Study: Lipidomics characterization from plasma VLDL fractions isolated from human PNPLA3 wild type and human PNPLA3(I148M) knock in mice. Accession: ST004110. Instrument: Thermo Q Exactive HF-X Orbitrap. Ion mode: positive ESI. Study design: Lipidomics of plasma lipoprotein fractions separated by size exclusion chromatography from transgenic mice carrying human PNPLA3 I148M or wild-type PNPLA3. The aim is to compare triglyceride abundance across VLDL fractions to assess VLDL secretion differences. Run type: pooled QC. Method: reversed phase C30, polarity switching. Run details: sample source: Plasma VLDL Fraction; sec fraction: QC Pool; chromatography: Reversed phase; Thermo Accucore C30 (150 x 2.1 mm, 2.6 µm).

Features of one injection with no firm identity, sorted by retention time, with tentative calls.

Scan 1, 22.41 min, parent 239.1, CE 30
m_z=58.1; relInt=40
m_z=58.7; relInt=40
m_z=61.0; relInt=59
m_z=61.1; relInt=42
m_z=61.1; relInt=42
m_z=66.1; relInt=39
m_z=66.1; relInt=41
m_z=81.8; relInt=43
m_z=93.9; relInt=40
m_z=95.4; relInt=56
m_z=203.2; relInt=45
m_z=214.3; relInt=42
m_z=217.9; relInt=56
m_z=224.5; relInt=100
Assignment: Ion formula C10H23O6+; adduct and structure open. A better scan would help confirm this. The spectrum may be mixed.

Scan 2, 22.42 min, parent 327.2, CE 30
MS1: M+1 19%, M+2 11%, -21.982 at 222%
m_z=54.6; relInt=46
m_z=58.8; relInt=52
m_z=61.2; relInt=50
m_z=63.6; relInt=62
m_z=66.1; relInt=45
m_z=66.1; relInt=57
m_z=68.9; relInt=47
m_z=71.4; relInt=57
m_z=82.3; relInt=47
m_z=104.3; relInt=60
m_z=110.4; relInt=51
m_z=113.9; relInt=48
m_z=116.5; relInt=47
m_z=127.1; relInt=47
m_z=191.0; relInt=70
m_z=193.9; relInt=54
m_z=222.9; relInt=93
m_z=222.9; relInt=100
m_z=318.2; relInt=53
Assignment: Ion formula C17H36NaO4+; adduct and structure open. This ion alone may not settle the call.

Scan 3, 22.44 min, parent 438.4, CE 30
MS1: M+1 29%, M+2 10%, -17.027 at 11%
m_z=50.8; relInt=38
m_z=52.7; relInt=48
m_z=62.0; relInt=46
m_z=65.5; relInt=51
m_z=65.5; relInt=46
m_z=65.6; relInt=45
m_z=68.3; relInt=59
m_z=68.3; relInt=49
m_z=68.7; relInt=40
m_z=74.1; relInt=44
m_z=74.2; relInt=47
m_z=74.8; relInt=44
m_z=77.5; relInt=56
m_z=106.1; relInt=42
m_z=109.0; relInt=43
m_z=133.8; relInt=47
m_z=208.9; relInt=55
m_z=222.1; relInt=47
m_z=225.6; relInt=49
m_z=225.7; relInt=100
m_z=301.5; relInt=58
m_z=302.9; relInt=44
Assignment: Ion formula C23H52NO6+; adduct and structure open. A better scan would help confirm this.

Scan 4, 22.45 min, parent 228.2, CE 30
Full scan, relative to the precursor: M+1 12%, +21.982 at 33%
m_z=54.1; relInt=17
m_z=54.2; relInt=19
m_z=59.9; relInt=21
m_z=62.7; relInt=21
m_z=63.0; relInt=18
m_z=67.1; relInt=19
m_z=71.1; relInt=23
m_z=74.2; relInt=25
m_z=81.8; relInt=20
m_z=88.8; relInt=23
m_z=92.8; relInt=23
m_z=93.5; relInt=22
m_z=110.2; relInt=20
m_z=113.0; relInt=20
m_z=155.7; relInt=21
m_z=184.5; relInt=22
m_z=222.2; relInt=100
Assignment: Ion formula C13H26NO2+; adduct and structure open. A better scan would help confirm this.

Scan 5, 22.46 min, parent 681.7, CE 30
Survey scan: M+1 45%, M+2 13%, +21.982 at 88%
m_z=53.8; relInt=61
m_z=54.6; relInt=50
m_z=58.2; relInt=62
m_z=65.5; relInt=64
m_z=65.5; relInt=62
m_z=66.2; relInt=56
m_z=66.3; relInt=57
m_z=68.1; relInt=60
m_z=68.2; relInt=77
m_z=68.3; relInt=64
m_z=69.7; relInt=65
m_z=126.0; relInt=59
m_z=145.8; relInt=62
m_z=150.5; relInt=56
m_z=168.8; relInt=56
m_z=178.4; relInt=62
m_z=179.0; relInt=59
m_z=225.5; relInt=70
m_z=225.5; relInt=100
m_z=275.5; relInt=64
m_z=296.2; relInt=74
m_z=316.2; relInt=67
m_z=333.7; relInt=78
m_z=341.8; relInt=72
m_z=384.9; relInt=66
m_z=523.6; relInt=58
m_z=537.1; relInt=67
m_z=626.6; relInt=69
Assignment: Ion formula C42H85N2O4+; adduct and structure open. A better scan would help confirm this.

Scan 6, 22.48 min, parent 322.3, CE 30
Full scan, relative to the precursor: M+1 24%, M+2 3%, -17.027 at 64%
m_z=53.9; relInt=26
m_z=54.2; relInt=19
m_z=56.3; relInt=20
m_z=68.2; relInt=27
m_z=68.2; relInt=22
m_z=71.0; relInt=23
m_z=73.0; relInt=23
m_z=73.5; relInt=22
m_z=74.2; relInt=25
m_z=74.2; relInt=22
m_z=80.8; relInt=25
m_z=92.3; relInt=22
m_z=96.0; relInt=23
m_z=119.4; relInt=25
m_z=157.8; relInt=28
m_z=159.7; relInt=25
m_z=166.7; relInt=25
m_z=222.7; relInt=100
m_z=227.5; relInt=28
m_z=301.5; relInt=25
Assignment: Ion formula C17H40NO4+; adduct and structure open. A better scan would help confirm this.

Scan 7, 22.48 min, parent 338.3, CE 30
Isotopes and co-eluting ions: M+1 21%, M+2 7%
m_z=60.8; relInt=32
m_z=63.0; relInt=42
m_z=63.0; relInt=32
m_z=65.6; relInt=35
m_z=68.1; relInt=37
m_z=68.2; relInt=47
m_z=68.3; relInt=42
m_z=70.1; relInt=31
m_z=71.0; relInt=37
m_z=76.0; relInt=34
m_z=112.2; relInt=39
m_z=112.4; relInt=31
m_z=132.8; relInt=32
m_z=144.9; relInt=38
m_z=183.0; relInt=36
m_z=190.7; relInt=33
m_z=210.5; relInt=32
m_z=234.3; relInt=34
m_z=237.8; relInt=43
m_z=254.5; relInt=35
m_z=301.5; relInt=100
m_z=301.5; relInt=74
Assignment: Ion formula C22H44NO+; adduct and structure open. A better scan would help confirm this.

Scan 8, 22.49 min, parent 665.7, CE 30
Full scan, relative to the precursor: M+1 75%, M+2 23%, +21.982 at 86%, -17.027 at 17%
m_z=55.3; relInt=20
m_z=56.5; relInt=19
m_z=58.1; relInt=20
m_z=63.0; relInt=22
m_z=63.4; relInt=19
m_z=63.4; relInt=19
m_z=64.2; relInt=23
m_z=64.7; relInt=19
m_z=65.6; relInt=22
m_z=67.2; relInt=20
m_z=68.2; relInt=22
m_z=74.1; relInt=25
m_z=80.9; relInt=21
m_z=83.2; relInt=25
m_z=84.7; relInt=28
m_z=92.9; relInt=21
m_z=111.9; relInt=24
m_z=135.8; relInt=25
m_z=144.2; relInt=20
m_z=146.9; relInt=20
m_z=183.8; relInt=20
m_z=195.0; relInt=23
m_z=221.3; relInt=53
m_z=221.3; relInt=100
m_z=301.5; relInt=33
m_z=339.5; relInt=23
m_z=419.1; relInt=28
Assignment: Ion formula probably C42H85N2O3+. A better scan would help confirm this.

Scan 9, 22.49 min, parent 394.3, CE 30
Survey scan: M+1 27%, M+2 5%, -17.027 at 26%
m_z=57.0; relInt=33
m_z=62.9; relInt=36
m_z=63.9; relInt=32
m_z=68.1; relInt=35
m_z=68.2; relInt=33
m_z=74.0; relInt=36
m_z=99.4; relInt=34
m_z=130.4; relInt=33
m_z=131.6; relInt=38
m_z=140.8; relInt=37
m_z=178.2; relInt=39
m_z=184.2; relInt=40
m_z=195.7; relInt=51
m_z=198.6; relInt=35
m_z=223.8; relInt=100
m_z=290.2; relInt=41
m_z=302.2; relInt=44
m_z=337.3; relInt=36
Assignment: Ion formula C21H48NO5+; adduct and structure open. A better scan would help confirm this.

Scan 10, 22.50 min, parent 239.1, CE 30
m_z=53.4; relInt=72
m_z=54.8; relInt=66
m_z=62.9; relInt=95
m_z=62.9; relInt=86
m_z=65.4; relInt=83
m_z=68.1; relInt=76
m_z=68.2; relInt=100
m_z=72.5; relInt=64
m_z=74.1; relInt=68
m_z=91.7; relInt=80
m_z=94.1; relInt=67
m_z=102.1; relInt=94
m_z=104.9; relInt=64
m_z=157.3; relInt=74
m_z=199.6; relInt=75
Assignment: Ion formula C10H23O6+; adduct and structure open. A better scan would help confirm this. The spectrum may be mixed.

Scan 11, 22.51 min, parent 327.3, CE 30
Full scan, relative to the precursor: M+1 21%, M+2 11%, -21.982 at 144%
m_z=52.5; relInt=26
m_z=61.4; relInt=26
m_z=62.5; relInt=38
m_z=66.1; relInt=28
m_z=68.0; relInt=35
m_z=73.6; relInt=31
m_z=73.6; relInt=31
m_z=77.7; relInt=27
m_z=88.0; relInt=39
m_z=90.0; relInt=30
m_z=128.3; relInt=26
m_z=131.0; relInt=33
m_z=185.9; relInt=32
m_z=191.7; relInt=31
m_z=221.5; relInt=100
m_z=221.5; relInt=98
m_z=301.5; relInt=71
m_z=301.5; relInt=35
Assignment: Ion formula C17H36NaO4+; adduct and structure open. This ion alone may not settle the call.

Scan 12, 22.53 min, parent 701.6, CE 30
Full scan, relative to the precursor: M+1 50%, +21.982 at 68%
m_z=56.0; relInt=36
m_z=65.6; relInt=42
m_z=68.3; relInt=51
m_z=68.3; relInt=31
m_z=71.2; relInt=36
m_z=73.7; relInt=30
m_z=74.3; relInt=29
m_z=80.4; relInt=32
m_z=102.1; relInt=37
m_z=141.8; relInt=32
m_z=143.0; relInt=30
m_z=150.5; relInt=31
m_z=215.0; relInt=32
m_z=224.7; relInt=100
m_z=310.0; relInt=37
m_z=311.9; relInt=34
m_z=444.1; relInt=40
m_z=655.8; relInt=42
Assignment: Ion formula C42H82N2NaO4+; adduct and structure open. This ion alone may not settle the call.

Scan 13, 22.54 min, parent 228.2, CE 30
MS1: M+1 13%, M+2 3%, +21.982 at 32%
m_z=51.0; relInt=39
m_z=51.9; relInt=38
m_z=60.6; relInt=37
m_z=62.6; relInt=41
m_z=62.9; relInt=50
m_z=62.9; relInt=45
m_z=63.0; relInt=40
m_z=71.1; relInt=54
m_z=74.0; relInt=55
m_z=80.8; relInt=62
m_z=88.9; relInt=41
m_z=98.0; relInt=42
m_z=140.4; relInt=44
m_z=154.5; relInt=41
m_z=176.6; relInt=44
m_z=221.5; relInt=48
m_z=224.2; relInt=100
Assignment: Ion formula C13H26NO2+; adduct and structure open. A better scan would help confirm this.

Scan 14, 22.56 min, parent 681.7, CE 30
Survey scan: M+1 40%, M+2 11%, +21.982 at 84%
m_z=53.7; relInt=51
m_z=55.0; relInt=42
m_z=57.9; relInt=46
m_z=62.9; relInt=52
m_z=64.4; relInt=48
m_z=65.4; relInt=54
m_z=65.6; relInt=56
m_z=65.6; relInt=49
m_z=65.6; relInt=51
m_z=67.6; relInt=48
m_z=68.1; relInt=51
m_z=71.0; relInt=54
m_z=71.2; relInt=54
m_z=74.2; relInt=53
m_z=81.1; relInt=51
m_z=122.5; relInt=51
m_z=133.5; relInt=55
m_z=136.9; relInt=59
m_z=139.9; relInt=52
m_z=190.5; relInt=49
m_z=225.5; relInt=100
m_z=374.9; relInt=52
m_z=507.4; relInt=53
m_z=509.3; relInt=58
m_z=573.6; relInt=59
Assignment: Ion formula C42H85N2O4+; adduct and structure open. A better scan would help confirm this.

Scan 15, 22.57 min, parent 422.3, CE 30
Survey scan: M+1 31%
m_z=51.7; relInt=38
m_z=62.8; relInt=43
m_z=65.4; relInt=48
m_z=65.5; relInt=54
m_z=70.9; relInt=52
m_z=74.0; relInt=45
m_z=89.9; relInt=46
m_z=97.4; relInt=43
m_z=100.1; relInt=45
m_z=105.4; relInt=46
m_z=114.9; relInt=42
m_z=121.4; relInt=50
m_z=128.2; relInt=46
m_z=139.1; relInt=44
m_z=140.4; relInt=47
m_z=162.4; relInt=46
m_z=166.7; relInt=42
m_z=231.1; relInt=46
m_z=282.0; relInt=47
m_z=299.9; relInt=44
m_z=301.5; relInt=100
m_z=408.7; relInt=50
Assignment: Ion formula probably C22H46NO6+. The selected precursor is its M+2 isotope peak.

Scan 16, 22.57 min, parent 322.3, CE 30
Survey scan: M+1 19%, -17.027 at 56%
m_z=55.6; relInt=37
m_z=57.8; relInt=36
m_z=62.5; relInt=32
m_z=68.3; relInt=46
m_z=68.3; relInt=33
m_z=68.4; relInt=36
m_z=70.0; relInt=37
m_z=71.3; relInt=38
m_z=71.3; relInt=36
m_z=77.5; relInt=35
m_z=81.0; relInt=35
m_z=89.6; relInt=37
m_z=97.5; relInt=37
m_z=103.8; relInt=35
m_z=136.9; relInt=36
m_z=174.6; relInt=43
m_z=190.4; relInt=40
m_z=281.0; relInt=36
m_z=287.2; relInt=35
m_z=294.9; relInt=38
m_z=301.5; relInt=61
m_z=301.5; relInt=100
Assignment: Ion formula probably C17H40NO4+. A better scan would help confirm this.

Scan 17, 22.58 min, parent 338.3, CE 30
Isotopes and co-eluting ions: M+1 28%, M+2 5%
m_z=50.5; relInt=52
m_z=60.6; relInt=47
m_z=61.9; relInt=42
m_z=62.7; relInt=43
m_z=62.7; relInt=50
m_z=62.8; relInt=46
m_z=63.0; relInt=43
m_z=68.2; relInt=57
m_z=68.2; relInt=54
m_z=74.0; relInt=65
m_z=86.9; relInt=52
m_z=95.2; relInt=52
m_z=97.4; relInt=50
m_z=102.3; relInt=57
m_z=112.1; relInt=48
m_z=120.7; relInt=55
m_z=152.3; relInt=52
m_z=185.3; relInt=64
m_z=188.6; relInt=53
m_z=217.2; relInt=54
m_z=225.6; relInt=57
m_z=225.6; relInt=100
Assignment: Ion formula C22H44NO+; adduct and structure open. A better scan would help confirm this.

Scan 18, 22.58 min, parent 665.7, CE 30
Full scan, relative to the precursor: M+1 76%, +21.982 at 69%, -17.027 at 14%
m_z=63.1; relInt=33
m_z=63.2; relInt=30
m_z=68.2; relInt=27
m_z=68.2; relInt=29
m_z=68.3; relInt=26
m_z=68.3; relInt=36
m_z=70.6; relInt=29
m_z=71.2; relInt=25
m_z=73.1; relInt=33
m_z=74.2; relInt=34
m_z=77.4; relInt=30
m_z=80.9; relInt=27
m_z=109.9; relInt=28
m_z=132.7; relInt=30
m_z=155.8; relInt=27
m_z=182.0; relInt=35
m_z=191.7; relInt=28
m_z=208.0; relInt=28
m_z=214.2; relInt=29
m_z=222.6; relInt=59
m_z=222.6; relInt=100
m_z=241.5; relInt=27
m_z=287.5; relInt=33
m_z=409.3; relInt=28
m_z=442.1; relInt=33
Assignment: Ion formula probably C42H85N2O3+. A better scan would help confirm this.

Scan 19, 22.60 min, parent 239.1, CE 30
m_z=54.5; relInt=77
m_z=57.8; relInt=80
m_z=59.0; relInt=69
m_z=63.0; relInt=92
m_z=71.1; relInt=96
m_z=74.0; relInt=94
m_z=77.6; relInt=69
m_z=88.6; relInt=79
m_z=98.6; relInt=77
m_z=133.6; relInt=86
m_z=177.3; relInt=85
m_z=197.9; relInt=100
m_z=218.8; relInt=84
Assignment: Ion formula C10H23O6+; adduct and structure open. A better scan would help confirm this. The spectrum may be mixed.
